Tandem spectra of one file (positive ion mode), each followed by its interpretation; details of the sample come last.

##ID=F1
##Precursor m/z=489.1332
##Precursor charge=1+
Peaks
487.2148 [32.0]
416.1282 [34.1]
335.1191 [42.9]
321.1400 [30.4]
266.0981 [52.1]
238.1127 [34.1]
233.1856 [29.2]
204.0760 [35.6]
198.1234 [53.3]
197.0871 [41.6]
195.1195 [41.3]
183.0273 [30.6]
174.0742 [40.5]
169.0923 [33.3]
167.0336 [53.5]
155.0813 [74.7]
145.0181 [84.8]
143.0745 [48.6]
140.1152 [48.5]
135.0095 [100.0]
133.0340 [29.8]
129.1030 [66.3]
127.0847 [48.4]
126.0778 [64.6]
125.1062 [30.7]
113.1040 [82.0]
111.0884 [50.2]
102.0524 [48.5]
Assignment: Small ions: 174.0742 C7H12NO4+, 125.1062 C7H13N2+. Formula: undetermined. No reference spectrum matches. Retention time: 6.5 min. CE 37.

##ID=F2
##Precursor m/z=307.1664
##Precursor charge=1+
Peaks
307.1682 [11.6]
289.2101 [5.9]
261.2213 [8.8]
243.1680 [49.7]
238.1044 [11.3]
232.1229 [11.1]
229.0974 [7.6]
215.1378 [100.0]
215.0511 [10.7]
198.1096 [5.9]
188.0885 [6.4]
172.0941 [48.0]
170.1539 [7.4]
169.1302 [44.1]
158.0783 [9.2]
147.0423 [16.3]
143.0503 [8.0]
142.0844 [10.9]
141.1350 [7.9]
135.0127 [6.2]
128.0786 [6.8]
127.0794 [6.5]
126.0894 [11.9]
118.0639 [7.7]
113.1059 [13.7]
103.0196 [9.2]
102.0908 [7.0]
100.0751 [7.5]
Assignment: Small ions: 142.0844 C7H12NO2+, 118.0639 C8H8N+, 113.1059 C6H13N2+, 100.0751 C5H10NO+. Formula: undetermined. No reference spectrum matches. The spectrum may be mixed. Retention time: 6.2 min. CE 22.

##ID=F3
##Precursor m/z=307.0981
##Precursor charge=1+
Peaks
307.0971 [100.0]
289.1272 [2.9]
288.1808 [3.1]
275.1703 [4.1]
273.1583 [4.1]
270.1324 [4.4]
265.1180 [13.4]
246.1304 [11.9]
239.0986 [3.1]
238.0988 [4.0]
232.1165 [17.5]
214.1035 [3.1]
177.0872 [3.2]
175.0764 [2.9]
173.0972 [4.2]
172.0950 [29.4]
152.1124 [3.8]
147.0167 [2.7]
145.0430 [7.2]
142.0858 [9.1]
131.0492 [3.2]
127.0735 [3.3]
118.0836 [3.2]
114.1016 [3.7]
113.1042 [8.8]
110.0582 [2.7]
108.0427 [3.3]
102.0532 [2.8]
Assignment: Small ions: 172.0950 C8H14NO3+, 114.1016 C5H12N3+. Formula: undetermined. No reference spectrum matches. Retention time: 6.6 min. CE 22.1.

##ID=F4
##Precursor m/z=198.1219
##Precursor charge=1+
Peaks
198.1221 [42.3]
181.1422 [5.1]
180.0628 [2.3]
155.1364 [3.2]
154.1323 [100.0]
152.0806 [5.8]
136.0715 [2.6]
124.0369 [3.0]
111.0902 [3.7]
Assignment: Losses from the precursor: CO2 to 154.1323. Small ions: 154.1323 C8H16N3+, 152.0806 C7H10N3O+. Candidate ion formulas, none certain: C9H16N3O2+ (43% of fragment height). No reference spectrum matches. Retention time: 6.5 min. CE 13.

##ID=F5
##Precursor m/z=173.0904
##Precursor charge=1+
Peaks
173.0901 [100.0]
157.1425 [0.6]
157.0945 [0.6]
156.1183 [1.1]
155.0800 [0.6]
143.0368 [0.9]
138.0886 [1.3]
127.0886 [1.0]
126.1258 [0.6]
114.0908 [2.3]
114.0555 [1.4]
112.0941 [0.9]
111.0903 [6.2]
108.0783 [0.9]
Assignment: Small ions: 155.0800 C7H11N2O2+, 111.0903 C6H11N2+. Formula: undetermined. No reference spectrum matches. Retention time: 6.5 min. CE 11.

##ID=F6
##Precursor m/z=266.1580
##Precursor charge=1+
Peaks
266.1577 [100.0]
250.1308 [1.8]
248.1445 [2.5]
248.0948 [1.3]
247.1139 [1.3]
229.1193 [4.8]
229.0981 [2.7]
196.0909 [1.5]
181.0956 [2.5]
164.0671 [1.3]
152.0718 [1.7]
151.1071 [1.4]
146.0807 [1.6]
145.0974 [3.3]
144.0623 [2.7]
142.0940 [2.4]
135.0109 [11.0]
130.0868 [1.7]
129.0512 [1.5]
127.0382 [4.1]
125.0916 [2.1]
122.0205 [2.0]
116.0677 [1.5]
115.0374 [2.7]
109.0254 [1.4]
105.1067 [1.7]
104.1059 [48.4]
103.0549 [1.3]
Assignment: Losses from the precursor: C6H10O5 to 104.1059. Candidate ion formulas, none certain: C11H24NO6+ (23% of fragment height). Top candidate: [M+H]+ of C11H23NO6. Assuming C11H24NO6+: fragment formulas: 127.0382 C6H7O3+, 115.0374 C5H7O3+, 104.1059 C5H14NO+. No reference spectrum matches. Retention time: 6.4 min. CE 19.

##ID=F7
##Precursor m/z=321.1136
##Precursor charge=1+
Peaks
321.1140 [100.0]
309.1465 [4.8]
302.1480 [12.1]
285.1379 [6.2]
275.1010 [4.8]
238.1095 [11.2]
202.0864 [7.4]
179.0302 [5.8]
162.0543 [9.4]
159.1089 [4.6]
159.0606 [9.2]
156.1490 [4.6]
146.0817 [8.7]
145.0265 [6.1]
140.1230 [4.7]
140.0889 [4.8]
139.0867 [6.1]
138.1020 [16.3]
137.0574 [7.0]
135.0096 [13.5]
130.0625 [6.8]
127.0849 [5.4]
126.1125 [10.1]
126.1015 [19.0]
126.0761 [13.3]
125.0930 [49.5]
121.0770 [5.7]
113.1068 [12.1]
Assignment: Losses from the precursor: C6H10O5 to 159.0606. Small ions: 127.0849 C6H11N2O+, 126.1015 C6H12N3+. Formula: undetermined. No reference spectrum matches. Retention time: 6.3 min. CE 23.

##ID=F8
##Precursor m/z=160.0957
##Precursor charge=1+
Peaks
160.0958 [100.0] C7H14NO3+ (precursor)
144.0631 [2.3]
142.0847 [66.2] C7H12NO2+
127.0376 [2.2]
125.0708 [1.7]
117.9937 [2.2]
116.9990 [1.7]
116.1046 [1.6]
115.0924 [2.3]
114.0896 [18.5] C6H12NO+
104.0685 [3.0]
Assignment: C7H14NO3+; most likely C7H13NO3 as [M+H]+. No structure assigned. Confidence 0.86. Retention time: 6.5 min. CE 10.

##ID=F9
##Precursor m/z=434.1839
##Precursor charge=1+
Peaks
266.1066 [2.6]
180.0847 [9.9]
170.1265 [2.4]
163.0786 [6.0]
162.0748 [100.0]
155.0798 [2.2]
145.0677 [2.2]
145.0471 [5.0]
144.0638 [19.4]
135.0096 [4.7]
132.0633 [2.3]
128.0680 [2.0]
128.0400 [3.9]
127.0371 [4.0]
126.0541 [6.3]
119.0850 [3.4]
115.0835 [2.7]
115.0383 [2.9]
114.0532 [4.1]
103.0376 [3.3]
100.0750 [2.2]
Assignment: Small ions: 162.0748 C6H12NO4+, 144.0638 C6H10NO3+, 126.0541 C6H8NO2+. Formula: undetermined. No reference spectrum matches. Retention time: 6.4 min. CE 32.

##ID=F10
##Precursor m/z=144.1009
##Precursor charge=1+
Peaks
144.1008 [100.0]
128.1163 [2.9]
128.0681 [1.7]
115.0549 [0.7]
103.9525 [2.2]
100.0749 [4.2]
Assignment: Ion formula C7H14NO2+; adduct and structure open. Retention time: 6.2 min. CE 9.

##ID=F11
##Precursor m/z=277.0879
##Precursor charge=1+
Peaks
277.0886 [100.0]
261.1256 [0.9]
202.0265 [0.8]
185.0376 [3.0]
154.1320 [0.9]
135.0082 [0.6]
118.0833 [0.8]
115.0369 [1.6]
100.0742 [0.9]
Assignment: Losses from the precursor: C6H10O5 to 115.0369. Formula: undetermined. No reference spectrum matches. Retention time: 6.2 min. CE 19.7.

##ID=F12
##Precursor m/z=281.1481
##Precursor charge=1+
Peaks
281.1467 [100.0] C14H21N2O4+ (precursor)
266.1042 [2.9]
263.1403 [2.7]
247.1084 [3.3]
238.1095 [2.2]
235.1421 [46.3] C13H19N2O2+
203.0880 [2.0]
202.0868 [3.7]
199.0734 [2.3] C13H11O2+
196.1441 [2.2]
176.0681 [10.4] C10H10NO2+
149.0618 [2.3]
148.0745 [2.9] C9H10NO+
145.0962 [2.3] C6H13N2O2+
143.1163 [3.8] C7H15N2O+
141.1022 [3.3]
134.0584 [29.8] C8H8NO+
133.0651 [3.7]
126.0972 [2.0]
125.1058 [5.6] C7H13N2+
121.0302 [3.0]
117.1006 [2.5] C5H13N2O+
112.0752 [2.3] C6H10NO+
110.0680 [2.5]
107.0471 [7.1] C7H7O+
105.0686 [2.5] C8H9+
100.1096 [1.9]
100.0746 [3.3] C5H10NO+
Assignment: Best ion formula, uncertain: C14H21N2O4+. Class: Carboxylic acids and derivatives. Confidence 0.90. Retention time: 6.6 min. CE 20.
Ranked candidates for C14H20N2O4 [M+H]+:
CCC(C)C(N=Cc1c(CO)cnc(C)c1O)C(=O)O, p=0.16
Val-Tyr, CC(C)C(N)C(=O)NC(Cc1ccc(O)cc1)C(=O)O, p=0.03
other, p=0.81

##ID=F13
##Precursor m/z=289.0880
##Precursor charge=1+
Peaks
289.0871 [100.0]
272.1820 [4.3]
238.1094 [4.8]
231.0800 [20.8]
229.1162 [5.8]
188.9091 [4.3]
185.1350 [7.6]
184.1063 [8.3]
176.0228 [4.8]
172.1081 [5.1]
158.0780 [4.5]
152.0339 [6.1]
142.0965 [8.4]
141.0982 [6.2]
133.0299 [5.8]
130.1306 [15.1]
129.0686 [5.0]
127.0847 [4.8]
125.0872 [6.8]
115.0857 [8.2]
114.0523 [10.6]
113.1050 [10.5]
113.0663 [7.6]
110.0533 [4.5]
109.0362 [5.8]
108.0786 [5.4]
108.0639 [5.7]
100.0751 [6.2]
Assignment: Small ions: 142.0965 C6H12N3O+, 129.0686 C10H9+, 115.0857 C5H11N2O+. Formula: undetermined. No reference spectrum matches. Retention time: 6.3 min. CE 21.

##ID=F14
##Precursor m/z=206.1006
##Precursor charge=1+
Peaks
206.1016 [100.0] C8H16NO5+ (precursor)
189.0951 [12.6]
188.0907 [86.7] C8H14NO4+
178.1315 [6.4]
170.0780 [22.0]
161.0642 [6.7]
160.1297 [7.7]
160.0947 [6.4] C7H14NO3+
160.0427 [8.6]
159.1196 [10.3]
158.0788 [48.1] C7H12NO3+
152.0713 [8.4]
146.1154 [7.6]
144.0630 [10.7]
142.0833 [6.3]
140.0703 [48.4]
130.0824 [8.5]
128.0681 [13.2]
128.0405 [11.1]
127.0380 [20.4] C6H7O3+
126.0621 [11.2]
122.0583 [15.0] C7H8NO+
116.0684 [12.8]
112.0351 [8.7]
111.0640 [6.5]
110.0606 [6.4]
103.0836 [7.8]
103.0383 [27.3] C4H7O3+
Assignment: C8H16NO5+; most likely C8H17NO6 as [M+H-H2O]+. No structure assigned. Another ion of the same compound would help confirm this. Confidence 0.80. Retention time: 6.3 min. CE 14.

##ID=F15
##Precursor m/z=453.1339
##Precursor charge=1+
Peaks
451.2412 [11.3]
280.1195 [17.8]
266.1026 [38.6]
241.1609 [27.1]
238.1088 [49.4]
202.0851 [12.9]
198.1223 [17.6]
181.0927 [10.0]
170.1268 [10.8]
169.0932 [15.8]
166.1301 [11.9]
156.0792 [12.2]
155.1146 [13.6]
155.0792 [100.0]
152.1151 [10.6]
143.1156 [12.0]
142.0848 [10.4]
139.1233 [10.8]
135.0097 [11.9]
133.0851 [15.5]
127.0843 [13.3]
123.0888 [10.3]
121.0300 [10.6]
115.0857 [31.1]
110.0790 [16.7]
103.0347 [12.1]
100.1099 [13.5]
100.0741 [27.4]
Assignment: Small ions: 170.1268 C8H16N3O+, 156.0792 C11H10N+, 142.0848 C7H12NO2+, 115.0857 C5H11N2O+. Formula: undetermined. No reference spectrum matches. Retention time: 6.6 min. CE 34.

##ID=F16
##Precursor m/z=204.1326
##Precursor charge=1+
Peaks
204.1318 [98.5] C8H18N3O3+ (precursor)
187.1060 [3.7]
185.1057 [2.0]
173.0874 [3.2]
159.1280 [6.4]
159.0474 [2.2]
158.1267 [100.0] C7H16N3O+
146.0499 [3.3]
142.0835 [3.0]
135.0822 [5.0]
134.0799 [8.1] C5H12NO3+
128.1037 [2.3]
128.0683 [2.3]
126.0881 [4.6]
124.1184 [4.9]
117.0541 [6.6] C5H9O3+
113.1039 [3.5]
104.1078 [3.0]
101.0220 [3.4]
Assignment: Best ion formula, uncertain: C8H18N3O3+. This spectrum alone may not be enough to confirm it. Confidence 0.82. Retention time: 6.5 min. CE 14.
Ranked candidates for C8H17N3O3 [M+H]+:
CN=C(NC)NCCCC(O)C(=O)O (in silico), p=0.10
other, p=0.90

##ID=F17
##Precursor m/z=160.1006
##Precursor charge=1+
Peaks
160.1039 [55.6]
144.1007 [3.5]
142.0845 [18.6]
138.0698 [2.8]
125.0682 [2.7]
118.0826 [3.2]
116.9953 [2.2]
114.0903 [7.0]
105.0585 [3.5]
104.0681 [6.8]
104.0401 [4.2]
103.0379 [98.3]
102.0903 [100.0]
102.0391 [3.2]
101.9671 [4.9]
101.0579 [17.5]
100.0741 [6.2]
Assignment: Formula: undetermined. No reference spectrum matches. Retention time: 6.6 min. CE 10.

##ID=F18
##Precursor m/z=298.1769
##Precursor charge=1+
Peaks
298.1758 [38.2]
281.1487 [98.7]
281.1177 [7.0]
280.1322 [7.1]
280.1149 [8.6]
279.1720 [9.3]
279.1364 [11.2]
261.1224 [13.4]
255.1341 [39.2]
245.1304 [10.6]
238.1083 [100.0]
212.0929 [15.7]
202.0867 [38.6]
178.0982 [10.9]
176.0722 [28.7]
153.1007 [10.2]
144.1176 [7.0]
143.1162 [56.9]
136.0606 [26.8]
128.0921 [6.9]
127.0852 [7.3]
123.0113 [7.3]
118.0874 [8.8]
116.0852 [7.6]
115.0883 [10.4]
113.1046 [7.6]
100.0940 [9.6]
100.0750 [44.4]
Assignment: Losses from the precursor: NH3 to 281.1487. Small ions: 136.0606 C5H6N5+, 100.0750 C5H10NO+. Possible markers: 136.0606 (protonated adenine). Formula: undetermined. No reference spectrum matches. Retention time: 6.5 min. CE 21.

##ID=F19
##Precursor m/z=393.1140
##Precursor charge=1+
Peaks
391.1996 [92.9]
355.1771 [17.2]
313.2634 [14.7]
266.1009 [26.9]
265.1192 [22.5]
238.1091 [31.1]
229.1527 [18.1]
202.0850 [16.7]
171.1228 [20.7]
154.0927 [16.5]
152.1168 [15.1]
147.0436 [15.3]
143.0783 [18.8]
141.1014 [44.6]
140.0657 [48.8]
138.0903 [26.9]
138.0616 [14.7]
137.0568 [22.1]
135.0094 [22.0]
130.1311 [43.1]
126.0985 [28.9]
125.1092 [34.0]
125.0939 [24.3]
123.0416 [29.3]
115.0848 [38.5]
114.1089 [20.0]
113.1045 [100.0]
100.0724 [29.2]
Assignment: Small ions: 171.1228 C7H15N4O+, 152.1168 C8H14N3+, 138.0903 C8H12NO+. Formula: undetermined. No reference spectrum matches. Retention time: 6.3 min. CE 29.

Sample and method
Organism or sample type: Homo sapiens
Acquired on: Agilent 6550 QTOF
Material: follicular fluid
Method: HILIC positive mode
Clinical group: unexplained infertility
Run details: sample source: Follicular fluid; fertility status: UI
Dataset: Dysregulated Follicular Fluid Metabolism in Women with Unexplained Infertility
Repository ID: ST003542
